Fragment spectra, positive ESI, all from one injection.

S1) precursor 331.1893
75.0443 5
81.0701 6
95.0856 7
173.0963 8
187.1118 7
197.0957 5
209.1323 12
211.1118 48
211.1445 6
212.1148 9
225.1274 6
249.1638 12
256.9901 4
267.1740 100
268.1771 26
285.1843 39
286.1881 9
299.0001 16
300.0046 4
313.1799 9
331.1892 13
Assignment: Tentatively 15-Hydroxy-7-oxodehydroabietic acid, CC(C)(O)c1ccc2c(c1)C(=O)CC1C(C)(C(=O)O)CCCC21C or a related isomer (C20H26O4, [M+H]+). Class: Prenol lipids. Observed at 3.4 min.
Ranked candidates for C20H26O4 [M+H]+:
  15-Hydroxy-7-oxodehydroabietic acid, CC(C)(O)c1ccc2c(c1)C(=O)CC1C(C)(C(=O)O)CCCC21C (0.12)
  C=C(CO)c1ccc2c(c1)C(O)CC1C(C)(C(=O)O)CCCC21C (0.12)
  not listed (0.76)
Peak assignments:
  331.1892: precursor
  313.1799: C20H25O3+ (H2O lost)
  285.1843: C19H25O2+ (CH2O2 lost)
  267.1740: C19H23O+ (CH2O2 + H2O lost)
  249.1638: C19H21+ (CH6O4 lost)
  225.1274: C16H17O+ (C4H10O3 lost)
  211.1118: C15H15O+ (C5H12O3 lost)
  209.1323: C16H17+ (C4H10O4 lost)
  197.0957: C14H13O+ (C6H14O3 lost)
  187.1118: C13H15O+ (C7H12O3 lost)
  173.0963: C12H13O+ (C8H14O3 lost)
  95.0856: C7H11+
  81.0701: C6H9+
  75.0443: C3H7O2+

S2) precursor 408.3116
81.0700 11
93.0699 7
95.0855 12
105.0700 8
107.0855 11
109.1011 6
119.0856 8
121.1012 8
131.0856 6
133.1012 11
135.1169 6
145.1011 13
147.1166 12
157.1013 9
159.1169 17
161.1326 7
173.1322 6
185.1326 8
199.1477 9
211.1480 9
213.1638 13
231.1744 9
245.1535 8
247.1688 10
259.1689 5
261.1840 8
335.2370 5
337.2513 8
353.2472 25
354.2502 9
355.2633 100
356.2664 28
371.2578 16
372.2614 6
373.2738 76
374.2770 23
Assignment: Ion C24H42NO4+, likely [M+NH4]+ of C24H38O4; structure open. Observed at 3.8 min.
Ranked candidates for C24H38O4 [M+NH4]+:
  Apocholic acid, CC(CCC(=O)O)C1CCC2=C3CCC4CC(O)CCC4(C)C3CC(O)C21C (0.27)
  7alpha-hydroxy-3-oxo-5beta-cholan-24-oate, CC(CCC(=O)O)C1CCC2C3C(O)CC4CC(=O)CCC4(C)C3CCC12C (0.16)
  not listed (0.57)
Peak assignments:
  373.2738: C24H37O3+ (H2O + NH3 lost)
  355.2633: C24H35O2+ (2 H2O + NH3 lost)
  337.2513: C24H33O+ (H9NO3 lost)
  261.1840: C17H25O2+ (C7H17NO2 lost)
  247.1688: C16H23O2+ (C8H19NO2 lost)
  231.1744: C16H23O+ (C8H19NO3 lost)
  213.1638: C16H21+ (C8H21NO4 lost)
  211.1480: C16H19+ (C8H23NO4 lost)
  199.1477: C15H19+
  185.1326: C14H17+
  173.1322: C13H17+
  161.1326: C12H17+
  159.1169: C12H15+
  157.1013: C12H13+
  147.1166: C11H15+
  145.1011: C11H13+
  135.1169: C10H15+
  133.1012: C10H13+
  131.0856: C10H11+
  119.0856: C9H11+
  109.1011: C8H13+
  107.0855: C8H11+
  105.0700: C8H9+
  95.0855: C7H11+
  93.0699: C7H9+
  81.0700: C6H9+

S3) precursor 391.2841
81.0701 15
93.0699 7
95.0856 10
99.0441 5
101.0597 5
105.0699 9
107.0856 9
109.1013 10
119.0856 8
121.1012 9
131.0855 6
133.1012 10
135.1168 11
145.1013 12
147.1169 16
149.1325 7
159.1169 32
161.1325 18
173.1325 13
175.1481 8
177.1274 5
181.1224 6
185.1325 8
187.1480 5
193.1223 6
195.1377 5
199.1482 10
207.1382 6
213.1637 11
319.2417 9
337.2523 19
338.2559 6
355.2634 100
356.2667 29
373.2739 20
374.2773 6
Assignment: Likely cholic acid, CC(CCC(=O)O)C1CCC2C3C(O)CC4CC(O)CCC4(C)C3CC(O)C12C or a close isomer (C24H40O5, [M+H-H2O]+). Observed at 3.9 min.
Ranked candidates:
  cholic acid, CC(CCC(=O)O)C1CCC2C3C(O)CC4CC(O)CCC4(C)C3CC(O)C12C as [M+H-H2O]+ (0.35)
  CC(CCC(=O)O)C1CCC2C3CCC4CC(O)CCC4(C)C34OC4CC12C as [M+H]+ (0.04)
  3beta-Hydroxy-11-oxo-5beta-cholan-24-oic Acid, CC(CCC(=O)O)C1CCC2C3CCC4CC(O)CCC4(C)C3C(=O)CC12C as [M+H]+ (0.04)
  CC(CCC(=O)O)C1CCC2C3C(O)CC4CC(O)CCC4(C)C3C(O)CC12C as [M+H-H2O]+ (0.04)
  3alpha,12alpha,15alpha-Trihydroxy-5beta-cholan-24-oic Acid, CC(CCC(=O)O)C1CC(O)C2C3CCC4CC(O)CCC4(C)C3CC(O)C12C as [M+H-H2O]+ (0.04)
  not listed (0.49)
Peak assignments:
  373.2739: C24H37O3+ (H2O lost)
  355.2634: C24H35O2+ (2 H2O lost)
  337.2523: C24H33O+ (3 H2O lost)
  319.2417: C24H31+ (H8O4 lost)
  213.1637: C16H21+ (C8H18O4 lost)
  207.1382: C13H19O2+ (C11H20O2 lost)
  199.1482: C15H19+ (C9H20O4 lost)
  195.1377: C12H19O2+ (C12H20O2 lost)
  193.1223: C12H17O2+ (C12H22O2 lost)
  187.1480: C14H19+
  185.1325: C14H17+
  181.1224: C11H17O2+
  177.1274: C12H17O+
  175.1481: C13H19+
  173.1325: C13H17+
  161.1325: C12H17+
  159.1169: C12H15+
  149.1325: C11H17+
  147.1169: C11H15+
  145.1013: C11H13+
  135.1168: C10H15+
  133.1012: C10H13+
  131.0855: C10H11+
  119.0856: C9H11+
  109.1013: C8H13+
  107.0856: C8H11+
  105.0699: C8H9+
  101.0597: C5H9O2+
  99.0441: C5H7O2+
  95.0856: C7H11+
  93.0699: C7H9+
  81.0701: C6H9+

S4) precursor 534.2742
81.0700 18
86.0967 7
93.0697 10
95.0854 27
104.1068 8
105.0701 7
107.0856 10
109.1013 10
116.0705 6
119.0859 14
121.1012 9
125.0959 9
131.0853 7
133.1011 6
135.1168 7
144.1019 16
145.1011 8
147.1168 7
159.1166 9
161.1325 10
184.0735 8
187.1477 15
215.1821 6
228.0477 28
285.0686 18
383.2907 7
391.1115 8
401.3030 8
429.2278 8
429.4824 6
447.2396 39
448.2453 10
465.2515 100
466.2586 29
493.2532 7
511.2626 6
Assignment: Low-mass fragments fit 161.1325 C12H17+, 159.1166 C12H15+, 147.1168 C11H15+, 145.1011 C11H13+, 135.1168 C10H15+, 133.1011 C10H13+, 131.0853 C10H11+, 119.0859 C9H11+, 116.0705 C5H10NO2+, 109.1013 C8H13+, 107.0856 C8H11+, 105.0701 C8H9+, 104.1068 C5H14NO+, 95.0854 C7H11+, 93.0697 C7H9+, 86.0967 C5H12N+, 81.0700 C6H9+. Observed at 4.1 min.

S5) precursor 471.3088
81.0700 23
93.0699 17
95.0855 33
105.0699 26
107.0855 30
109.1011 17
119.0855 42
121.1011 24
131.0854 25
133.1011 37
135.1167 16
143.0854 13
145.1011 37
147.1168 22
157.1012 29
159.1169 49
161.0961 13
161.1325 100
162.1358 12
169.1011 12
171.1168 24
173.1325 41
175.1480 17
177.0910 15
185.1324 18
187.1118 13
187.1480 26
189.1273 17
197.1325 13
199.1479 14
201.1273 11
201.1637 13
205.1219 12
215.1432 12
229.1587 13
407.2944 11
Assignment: Ion C29H43O5+, likely [M+H]+ of C29H42O5; structure open. Observed at 3.6 min.
Peak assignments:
  407.2944: C28H39O2+ (CH2O2 + H2O lost)
  229.1587: C16H21O+
  215.1432: C15H19O+
  205.1219: C13H17O2+
  201.1637: C15H21+
  201.1273: C14H17O+
  199.1479: C15H19+
  197.1325: C15H17+
  189.1273: C13H17O+
  187.1480: C14H19+
  187.1118: C13H15O+
  185.1324: C14H17+
  177.0910: C11H13O2+
  175.1480: C13H19+
  173.1325: C13H17+
  171.1168: C13H15+
  169.1011: C13H13+
  161.1325: C12H17+
  161.0961: C11H13O+
  159.1169: C12H15+
  157.1012: C12H13+
  147.1168: C11H15+
  145.1011: C11H13+
  143.0854: C11H11+
  135.1167: C10H15+
  133.1011: C10H13+
  131.0854: C10H11+
  119.0855: C9H11+
  109.1011: C8H13+
  107.0855: C8H11+
  105.0699: C8H9+
  95.0855: C7H11+
  93.0699: C7H9+
  81.0700: C6H9+

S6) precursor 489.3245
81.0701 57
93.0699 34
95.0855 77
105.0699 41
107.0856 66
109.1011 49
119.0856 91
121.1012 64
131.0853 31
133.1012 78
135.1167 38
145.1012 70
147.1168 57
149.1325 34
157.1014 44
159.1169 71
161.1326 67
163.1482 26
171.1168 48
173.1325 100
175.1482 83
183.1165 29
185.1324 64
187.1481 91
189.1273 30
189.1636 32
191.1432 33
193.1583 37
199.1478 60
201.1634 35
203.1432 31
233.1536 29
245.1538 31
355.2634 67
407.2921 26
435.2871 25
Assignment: Ion C29H45O6+, likely [M+H]+ of C29H44O6; structure open. Observed at 3.7 min.
Ranked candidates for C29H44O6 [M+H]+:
  CC1(C)CCC2(C(=O)O)CCC3=C(CCC4C3(C)CCC3C4(C)CC(O)C(O)C3(C)C(=O)O)C2C1 (0.16)
  not listed (0.84)
Peak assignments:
  435.2871: C29H39O3+ (3 H2O lost)
  407.2921: C28H39O2+ (CH6O4 lost)
  355.2634: C24H35O2+ (C5H10O4 lost)
  245.1538: C16H21O2+
  233.1536: C15H21O2+
  203.1432: C14H19O+
  201.1634: C15H21+
  199.1478: C15H19+
  193.1583: C13H21O+
  191.1432: C13H19O+
  189.1636: C14H21+
  189.1273: C13H17O+
  187.1481: C14H19+
  185.1324: C14H17+
  183.1165: C14H15+
  175.1482: C13H19+
  173.1325: C13H17+
  171.1168: C13H15+
  163.1482: C12H19+
  161.1326: C12H17+
  159.1169: C12H15+
  157.1014: C12H13+
  149.1325: C11H17+
  147.1168: C11H15+
  145.1012: C11H13+
  135.1167: C10H15+
  133.1012: C10H13+
  131.0853: C10H11+
  119.0856: C9H11+
  109.1011: C8H13+
  107.0856: C8H11+
  105.0699: C8H9+
  95.0855: C7H11+
  93.0699: C7H9+
  81.0701: C6H9+

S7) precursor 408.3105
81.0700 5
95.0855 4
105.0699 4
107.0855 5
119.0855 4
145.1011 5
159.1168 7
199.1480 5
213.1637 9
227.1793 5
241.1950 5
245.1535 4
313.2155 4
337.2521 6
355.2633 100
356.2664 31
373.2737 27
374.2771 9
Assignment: Tentatively 7alpha-hydroxy-3-oxo-5beta-cholan-24-oate, CC(CCC(=O)O)C1CCC2C3C(O)CC4CC(=O)CCC4(C)C3CCC12C or a related isomer (C24H38O4, [M+NH4]+). Class: Steroids and steroid derivatives. Observed at 3.6 min.
Ranked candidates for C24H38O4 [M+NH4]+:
  Apocholic acid, CC(CCC(=O)O)C1CCC2=C3CCC4CC(O)CCC4(C)C3CC(O)C21C (0.30)
  7alpha-hydroxy-3-oxo-5beta-cholan-24-oate, CC(CCC(=O)O)C1CCC2C3C(O)CC4CC(=O)CCC4(C)C3CCC12C (0.12)
  not listed (0.58)
Peak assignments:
  373.2737: C24H37O3+ (H2O + NH3 lost)
  355.2633: C24H35O2+ (2 H2O + NH3 lost)
  337.2521: C24H33O+ (H9NO3 lost)
  313.2155: C21H29O2+ (C3H13NO2 lost)
  213.1637: C16H21+ (C8H21NO4 lost)
  199.1480: C15H19+
  159.1168: C12H15+
  145.1011: C11H13+
  119.0855: C9H11+
  107.0855: C8H11+
  105.0699: C8H9+
  95.0855: C7H11+
  81.0700: C6H9+

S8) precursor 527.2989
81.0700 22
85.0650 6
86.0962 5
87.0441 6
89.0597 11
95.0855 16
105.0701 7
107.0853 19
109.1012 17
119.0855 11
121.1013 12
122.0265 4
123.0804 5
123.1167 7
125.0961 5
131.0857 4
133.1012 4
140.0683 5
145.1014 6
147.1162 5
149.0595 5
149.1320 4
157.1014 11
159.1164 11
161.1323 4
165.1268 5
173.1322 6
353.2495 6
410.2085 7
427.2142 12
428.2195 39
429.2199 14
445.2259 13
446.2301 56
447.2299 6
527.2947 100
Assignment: Tentative composition C29H44NaO7+. Observed at 3.6 min.
Peak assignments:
  527.2947: precursor
  428.2195: C23H33NaO6+•
  410.2085: C23H31NaO5+•
  353.2495: C24H33O2+ (C5H11NaO5 lost)
  173.1322: C13H17+
  165.1268: C11H17O+
  161.1323: C12H17+
  159.1164: C12H15+
  157.1014: C12H13+
  149.1320: C11H17+
  149.0595: C9H9O2+
  147.1162: C11H15+
  145.1014: C11H13+
  133.1012: C10H13+
  131.0857: C10H11+
  125.0961: C8H13O+
  123.1167: C9H15+
  123.0804: C8H11O+
  119.0855: C9H11+
  109.1012: C8H13+
  107.0853: C8H11+
  105.0701: C8H9+
  95.0855: C7H11+
  87.0441: C4H7O2+
  85.0650: C5H9O+
  81.0700: C6H9+

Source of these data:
Sample origin: Mus musculus
MS platform: Q Exactive
Preparation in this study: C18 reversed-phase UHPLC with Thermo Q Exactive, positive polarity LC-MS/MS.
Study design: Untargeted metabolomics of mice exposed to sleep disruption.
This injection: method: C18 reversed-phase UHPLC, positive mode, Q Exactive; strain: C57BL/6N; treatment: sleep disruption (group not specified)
Project: ONR MouseStudy
Keywords: Sleep disruption
Accession: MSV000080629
